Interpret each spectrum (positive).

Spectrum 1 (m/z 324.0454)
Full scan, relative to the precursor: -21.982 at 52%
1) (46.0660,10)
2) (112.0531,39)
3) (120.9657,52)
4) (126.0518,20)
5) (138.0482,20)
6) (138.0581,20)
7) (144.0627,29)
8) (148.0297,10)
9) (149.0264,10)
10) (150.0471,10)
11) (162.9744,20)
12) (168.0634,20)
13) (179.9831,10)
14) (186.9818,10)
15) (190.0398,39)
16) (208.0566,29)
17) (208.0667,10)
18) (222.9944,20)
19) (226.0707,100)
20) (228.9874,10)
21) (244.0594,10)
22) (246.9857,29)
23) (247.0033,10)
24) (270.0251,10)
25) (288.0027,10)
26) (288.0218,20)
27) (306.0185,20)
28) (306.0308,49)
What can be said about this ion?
Ion C8H16NNaO9P+, likely [M+Na]+ of C8H16NO9P; structure open. Retention time: 7.7 min.

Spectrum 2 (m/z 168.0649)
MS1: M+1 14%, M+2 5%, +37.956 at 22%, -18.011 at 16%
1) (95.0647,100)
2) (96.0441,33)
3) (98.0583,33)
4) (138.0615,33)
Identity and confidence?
Composition C8H10NO3+; not identified further. Another ion of the same compound would help confirm this. Much of the strong signal is not assigned to this ion. Retention time: 7.7 min.

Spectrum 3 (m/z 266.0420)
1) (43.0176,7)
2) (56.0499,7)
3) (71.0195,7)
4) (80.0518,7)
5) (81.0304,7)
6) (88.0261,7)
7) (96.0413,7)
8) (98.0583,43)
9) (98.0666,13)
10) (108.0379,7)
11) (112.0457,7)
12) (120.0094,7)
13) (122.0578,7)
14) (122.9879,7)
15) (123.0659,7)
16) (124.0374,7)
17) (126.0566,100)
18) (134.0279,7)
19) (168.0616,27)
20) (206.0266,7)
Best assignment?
Tentative composition C8H13NO7P+. Another ion of the same compound would help confirm this. Much of the strong signal is not assigned to this ion. Retention time: 7.7 min.

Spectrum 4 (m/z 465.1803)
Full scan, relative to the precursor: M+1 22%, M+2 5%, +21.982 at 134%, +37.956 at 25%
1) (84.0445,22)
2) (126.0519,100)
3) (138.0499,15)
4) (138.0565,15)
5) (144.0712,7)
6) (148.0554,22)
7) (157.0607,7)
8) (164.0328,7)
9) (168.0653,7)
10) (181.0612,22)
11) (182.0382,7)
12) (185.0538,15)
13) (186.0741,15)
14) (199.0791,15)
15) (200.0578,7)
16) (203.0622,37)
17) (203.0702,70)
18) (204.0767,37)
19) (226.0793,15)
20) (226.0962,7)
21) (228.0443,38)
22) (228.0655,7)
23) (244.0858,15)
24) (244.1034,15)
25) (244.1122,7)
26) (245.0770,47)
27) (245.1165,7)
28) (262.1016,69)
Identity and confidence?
Tentative composition C17H29N4O11+. Confidence 0.55. Retention time: 7.7 min.
Assigned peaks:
- 84.0445 C4H6NO+
- 157.0607 C6H9N2O3+
- 168.0653 C8H10NO3+
- 181.0612 C8H9N2O3+
- 203.0702 C12H11O3+
- 204.0767 C10H10N3O2+
- 226.0962 C13H12N3O+
- 228.0655 C13H10NO3+
- 244.0858 C16H10N3+
- 244.1034 C7H18NO8+
- 244.1122 C6H18N3O7+
- 245.0770 C9H13N2O6+
- 245.1165 C15H17O3+
- 262.1016 C9H16N3O6+
Chance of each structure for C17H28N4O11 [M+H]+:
- CC(=O)NC1C(OCCn2c(=O)n(CCO)c(=O)n(CCO)c2=O)OC(CO)C(O)C1O, p=0.08
- CC(=O)NC1C(NC(=O)CC(N)C(=O)NC(CCC(=O)O)C(=O)O)OC(CO)C(O)C1O (in silico), p=0.06
- CC(=O)NC1C(NC(=O)CC(NC(=O)C(N)CCC(=O)O)C(=O)O)OC(CO)C(O)C1O (in silico), p=0.04
- something else, p=0.82

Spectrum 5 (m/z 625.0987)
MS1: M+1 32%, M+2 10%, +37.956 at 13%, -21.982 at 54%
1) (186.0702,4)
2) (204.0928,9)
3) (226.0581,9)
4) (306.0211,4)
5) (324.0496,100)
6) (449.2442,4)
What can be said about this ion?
Tentatively N-Acetyl-D-Glucosamine 6-Phosphate, CC(=O)NC1C(O)OC(COP(=O)(O)O)C(O)C1O (C8H16NO9P, [2M+Na]+). Another ion of the same compound would help confirm this. Confidence 0.64. Retention time: 7.7 min.

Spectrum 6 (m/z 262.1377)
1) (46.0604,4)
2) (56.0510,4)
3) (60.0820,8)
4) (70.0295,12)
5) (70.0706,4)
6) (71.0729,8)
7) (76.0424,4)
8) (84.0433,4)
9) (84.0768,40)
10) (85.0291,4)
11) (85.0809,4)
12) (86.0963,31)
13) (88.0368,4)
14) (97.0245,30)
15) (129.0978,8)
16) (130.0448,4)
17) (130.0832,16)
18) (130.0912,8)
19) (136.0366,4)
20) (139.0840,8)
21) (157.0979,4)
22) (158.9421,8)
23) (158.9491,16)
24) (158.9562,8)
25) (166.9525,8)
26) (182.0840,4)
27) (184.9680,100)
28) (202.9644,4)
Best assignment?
Small ions: 86.0963 C5H12N+, 60.0820 C3H10N+. The spectrum may be mixed. Retention time: 7.7 min.

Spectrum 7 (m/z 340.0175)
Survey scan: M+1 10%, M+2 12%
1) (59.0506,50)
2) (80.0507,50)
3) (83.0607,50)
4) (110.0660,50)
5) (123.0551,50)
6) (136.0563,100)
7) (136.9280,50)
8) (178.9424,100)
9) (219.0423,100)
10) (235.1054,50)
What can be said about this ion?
Tentative composition C8H16KNO9P+. Another ion of the same compound would help confirm this. Retention time: 7.7 min.

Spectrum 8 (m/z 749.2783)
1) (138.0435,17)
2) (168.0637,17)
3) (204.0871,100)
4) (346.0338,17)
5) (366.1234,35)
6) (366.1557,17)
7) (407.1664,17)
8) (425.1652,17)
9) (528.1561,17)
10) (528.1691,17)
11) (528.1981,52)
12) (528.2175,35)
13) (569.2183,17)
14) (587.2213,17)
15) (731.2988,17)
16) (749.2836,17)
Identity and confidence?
Ion C28H49N2O21+, likely [M+H]+ of C28H48N2O21; structure open. Confidence 0.71. The spectrum may be mixed. Retention time: 7.7 min.
Assigned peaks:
- 204.0871 C8H14NO5+
- 366.1234 C10H24NO13+
- 366.1557 C18H24NO7+
- 425.1652 C17H29O12+
- 528.1561 C19H30NO16+
- 569.2183 C22H37N2O15+
- 749.2836 C28H49N2O21+ (precursor)
Chance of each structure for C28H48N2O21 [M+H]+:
- Glycan Man2a, CC(=O)NC1C(O)OC(CO)C(OC2OC(CO)C(OC3OC(COC4OC(CO)C(O)C(O)C4O)C(O)C(O)C3O)C(O)C2NC(C)=O)C1O, p=0.09
- CC(=O)NC1C(OC2C(O)C(CO)OC(O)C2NC(C)=O)OC(CO)C(OC2OC(COC3OC(CO)C(O)C(O)C3O)C(O)C(O)C2O)C1O, p=0.07
- CC(=O)NC1C(OC2C(CO)OC(OC3C(CO)OC(OCC4OC(O)C(O)C(O)C4O)C(O)C3O)C(NC(C)=O)C2O)OC(CO)C(O)C1O, p=0.06
- beta-Galp-(1->4)-GlcpNAc-(1->6)-Galp-(1->4)-GlcpNAc, CC(=O)NC1C(O)OC(CO)C(OC2OC(COC3OC(CO)C(OC4OC(CO)C(O)C(O)C4O)C(O)C3NC(C)=O)C(O)C(O)C2O)C1O, p=0.04
- alpha-Manp-(1->3)-Manp-(1->4)-GlcpNAc-(1->4)-GlcpNAc, CC(=O)NC1C(O)OC(CO)C(OC2OC(CO)C(OC3OC(CO)C(O)C(OC4OC(CO)C(O)C(O)C4O)C3O)C(O)C2NC(C)=O)C1O, p=0.04
- something else, p=0.70

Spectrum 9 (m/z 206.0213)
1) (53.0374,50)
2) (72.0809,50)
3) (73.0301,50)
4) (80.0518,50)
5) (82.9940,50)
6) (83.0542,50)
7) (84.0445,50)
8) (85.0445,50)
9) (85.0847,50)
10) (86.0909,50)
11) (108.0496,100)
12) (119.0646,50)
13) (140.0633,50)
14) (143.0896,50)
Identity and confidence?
Tentative composition C6H9NO5P+. May be an in-source fragment. Much of the strong signal is not assigned to this ion. The spectrum may be mixed. Retention time: 7.7 min.

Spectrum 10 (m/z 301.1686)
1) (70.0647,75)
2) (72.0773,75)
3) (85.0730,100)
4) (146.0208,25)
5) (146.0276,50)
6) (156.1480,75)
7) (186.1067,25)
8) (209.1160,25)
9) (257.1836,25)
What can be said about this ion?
Small ions: 156.1480 C8H18N3+, 70.0647 C4H8N+. Retention time: 7.7 min.

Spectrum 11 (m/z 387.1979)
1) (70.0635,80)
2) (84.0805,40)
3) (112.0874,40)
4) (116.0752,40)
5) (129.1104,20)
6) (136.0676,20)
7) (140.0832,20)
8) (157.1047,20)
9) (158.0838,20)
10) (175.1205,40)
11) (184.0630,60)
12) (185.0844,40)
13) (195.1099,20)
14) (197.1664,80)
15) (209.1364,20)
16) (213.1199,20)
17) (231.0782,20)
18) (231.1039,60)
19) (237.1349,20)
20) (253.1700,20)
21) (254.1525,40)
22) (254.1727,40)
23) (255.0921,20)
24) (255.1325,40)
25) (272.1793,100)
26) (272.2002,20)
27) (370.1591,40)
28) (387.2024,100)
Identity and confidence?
Small ions: 84.0805 C5H10N+. Retention time: 7.7 min.

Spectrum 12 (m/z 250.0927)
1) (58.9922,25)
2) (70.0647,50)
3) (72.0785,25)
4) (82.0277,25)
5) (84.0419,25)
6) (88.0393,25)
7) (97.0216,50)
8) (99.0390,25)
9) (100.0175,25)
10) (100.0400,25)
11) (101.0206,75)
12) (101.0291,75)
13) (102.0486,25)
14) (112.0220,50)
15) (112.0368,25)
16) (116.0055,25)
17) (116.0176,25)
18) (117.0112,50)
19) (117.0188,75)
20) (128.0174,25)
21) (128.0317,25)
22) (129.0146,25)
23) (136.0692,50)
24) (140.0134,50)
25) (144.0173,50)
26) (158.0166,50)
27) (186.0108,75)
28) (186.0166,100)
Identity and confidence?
Tentative composition C10H12N5O3+. This scan alone may not settle the call. Much of the strong signal is not assigned to this ion. The spectrum may be mixed. Retention time: 7.7 min.

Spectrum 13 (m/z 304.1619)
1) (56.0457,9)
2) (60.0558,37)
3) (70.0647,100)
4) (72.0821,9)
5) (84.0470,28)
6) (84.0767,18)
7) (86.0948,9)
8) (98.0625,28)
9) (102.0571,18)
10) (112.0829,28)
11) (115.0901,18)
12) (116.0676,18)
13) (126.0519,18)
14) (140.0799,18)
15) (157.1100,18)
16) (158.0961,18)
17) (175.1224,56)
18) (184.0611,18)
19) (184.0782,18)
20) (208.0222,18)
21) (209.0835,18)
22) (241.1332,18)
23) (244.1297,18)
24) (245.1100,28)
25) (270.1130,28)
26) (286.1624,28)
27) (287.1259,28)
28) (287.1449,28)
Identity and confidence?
Small ions: 72.0821 C4H10N+, 70.0647 C4H8N+. Retention time: 7.7 min.

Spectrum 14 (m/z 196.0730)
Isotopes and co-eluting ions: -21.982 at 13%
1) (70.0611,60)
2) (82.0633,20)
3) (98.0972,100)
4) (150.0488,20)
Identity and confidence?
Tentative composition C6H15NO4P+. Confidence 0.89. Retention time: 7.8 min.
Assigned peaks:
- 98.0972 C6H12N+

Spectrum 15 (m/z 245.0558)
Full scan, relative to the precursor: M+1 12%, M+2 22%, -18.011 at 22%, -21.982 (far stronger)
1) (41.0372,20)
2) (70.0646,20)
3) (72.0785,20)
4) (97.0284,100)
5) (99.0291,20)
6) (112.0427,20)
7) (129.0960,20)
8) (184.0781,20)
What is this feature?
Likely Cystathionine, NC(CCSCC(N)C(=O)O)C(=O)O (C7H14N2O4S, [M+Na]+). Class: Carboxylic acids and derivatives. Another ion of the same compound would help confirm this. Confidence 0.84. Retention time: 7.8 min.
Assigned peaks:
- 41.0372 C3H5+
- 70.0646 C4H8N+
- 97.0284 C5H5O2+

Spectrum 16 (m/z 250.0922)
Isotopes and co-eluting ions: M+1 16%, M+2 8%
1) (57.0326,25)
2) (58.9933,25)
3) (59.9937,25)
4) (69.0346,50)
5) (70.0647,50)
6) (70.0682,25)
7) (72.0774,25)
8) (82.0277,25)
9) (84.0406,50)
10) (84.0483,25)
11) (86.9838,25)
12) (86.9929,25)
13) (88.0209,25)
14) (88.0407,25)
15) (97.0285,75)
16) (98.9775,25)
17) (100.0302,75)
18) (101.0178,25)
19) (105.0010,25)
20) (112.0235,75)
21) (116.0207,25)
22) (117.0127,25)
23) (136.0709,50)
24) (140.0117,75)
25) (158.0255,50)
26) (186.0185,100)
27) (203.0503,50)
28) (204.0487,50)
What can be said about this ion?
Tentative composition C10H12N5O3+. This scan alone may not settle the call. Much of the strong signal is not assigned to this ion. Retention time: 7.8 min.

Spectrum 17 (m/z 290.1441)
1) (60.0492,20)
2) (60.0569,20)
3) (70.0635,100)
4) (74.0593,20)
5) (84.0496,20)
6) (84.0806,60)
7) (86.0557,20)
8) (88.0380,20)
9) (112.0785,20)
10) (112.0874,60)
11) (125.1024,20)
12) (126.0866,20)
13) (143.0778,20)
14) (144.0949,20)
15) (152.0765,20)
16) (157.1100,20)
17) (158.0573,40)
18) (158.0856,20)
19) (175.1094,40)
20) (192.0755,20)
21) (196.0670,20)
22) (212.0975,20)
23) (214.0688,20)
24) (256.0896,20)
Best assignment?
Precursor loses C6H6 to 212.0975. Small ions: 88.0380 C3H6NO2+, 84.0806 C5H10N+, 74.0593 C3H8NO+. Retention time: 7.8 min.

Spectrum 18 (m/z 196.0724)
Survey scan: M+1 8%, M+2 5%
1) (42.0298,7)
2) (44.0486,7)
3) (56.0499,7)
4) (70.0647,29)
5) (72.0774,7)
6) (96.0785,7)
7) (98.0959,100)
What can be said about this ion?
Ion C6H15NO4P+, likely [M+H]+ of C6H14NO4P; structure open. Confidence 0.79. Retention time: 7.8 min.
Assigned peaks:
- 44.0486 C2H6N+
- 56.0499 C3H6N+
- 70.0647 C4H8N+
- 98.0959 C6H12N+

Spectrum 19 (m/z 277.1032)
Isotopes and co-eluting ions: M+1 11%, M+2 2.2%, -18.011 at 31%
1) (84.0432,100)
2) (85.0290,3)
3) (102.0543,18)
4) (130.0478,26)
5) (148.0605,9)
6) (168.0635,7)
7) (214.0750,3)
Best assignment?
Likely .gamma.-Glutamyl-L-glutamic Acid, NC(CCC(=O)NC(CCC(=O)O)C(=O)O)C(=O)O (C10H16N2O7, [M+H]+). Class: Carboxylic acids and derivatives. Confidence 0.83. Retention time: 7.8 min.
Assigned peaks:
- 84.0432 C4H6NO+
- 102.0543 C4H8NO2+
- 148.0605 C5H10NO4+
Chance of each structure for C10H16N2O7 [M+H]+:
- .gamma.-Glutamyl-L-glutamic Acid, NC(CCC(=O)NC(CCC(=O)O)C(=O)O)C(=O)O, p=0.83
- Glu-glu, NC(CCC(=O)O)C(=O)NC(CCC(=O)O)C(=O)O, p=0.05
- something else, p=0.12

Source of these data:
Species: Homo sapiens
Instrument: ABI Sciex 6600 TripleTOF
Genotype: wild type
Strain: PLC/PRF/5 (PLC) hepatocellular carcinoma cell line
Material: Cultured cells
Run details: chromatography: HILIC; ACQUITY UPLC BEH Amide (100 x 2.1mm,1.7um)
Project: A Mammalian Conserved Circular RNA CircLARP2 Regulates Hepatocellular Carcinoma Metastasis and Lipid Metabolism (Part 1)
